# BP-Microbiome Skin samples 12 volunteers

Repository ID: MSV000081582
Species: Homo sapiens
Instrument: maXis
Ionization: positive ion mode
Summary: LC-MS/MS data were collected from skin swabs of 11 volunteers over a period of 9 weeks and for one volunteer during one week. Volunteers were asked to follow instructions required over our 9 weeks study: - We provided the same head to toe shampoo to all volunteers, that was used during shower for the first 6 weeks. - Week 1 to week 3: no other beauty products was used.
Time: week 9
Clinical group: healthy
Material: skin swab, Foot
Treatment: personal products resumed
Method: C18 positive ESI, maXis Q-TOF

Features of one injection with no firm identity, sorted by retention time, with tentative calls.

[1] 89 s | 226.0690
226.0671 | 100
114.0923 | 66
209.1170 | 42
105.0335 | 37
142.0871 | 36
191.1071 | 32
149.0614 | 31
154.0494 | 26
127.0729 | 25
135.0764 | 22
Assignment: Fragments with one fitting formula: 142.0871 C7H12NO2+, 114.0923 C6H12NO+. Formula: undetermined. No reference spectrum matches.

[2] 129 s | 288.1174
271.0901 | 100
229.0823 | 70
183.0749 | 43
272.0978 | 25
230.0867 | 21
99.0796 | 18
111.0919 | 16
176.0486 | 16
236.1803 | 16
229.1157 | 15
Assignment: Mass differences fit NH3 to 271.0901. Fragments with one fitting formula: 111.0919 C6H11N2+. Formula candidates: C11H18N3O6+ 0.36. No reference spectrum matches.

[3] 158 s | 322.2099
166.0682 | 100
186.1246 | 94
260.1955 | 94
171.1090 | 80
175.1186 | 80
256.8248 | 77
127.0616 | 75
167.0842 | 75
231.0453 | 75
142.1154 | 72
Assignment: Formula: undetermined. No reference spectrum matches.

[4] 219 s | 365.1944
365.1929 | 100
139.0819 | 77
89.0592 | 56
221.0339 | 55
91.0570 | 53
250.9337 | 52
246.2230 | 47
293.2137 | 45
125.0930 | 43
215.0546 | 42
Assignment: Fragments with one fitting formula: 89.0592 C4H9O2+. Often a marker: 89.0592 (polyethylene glycol unit); isomers are possible. Formula: undetermined. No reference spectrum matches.

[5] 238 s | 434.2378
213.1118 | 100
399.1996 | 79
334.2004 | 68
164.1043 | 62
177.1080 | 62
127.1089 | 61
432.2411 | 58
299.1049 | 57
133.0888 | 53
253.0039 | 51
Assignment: Mass differences fit H2O + NH3 to 399.1996. Formula: undetermined. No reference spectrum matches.

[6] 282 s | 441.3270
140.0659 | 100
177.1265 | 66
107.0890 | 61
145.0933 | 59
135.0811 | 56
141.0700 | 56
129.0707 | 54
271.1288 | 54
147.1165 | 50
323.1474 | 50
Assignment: Fragments with one fitting formula: 147.1165 C11H15+, 141.0700 C11H9+, 129.0707 C10H9+. Formula: undetermined. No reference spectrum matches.

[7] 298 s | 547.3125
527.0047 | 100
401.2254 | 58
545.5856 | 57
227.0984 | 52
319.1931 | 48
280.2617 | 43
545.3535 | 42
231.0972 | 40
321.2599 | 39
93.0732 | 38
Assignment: Formula: undetermined. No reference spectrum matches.

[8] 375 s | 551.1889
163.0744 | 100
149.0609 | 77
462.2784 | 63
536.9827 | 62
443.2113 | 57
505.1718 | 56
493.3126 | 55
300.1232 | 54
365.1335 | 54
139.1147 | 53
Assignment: Tentative composition C28H32NaO10+. Much of the strong signal is not assigned to this ion.

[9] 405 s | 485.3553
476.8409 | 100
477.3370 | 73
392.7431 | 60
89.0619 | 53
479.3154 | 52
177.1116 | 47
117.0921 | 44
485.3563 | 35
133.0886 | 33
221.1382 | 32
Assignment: Fragments with one fitting formula: 117.0921 C6H13O2+. Formula: undetermined. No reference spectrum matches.
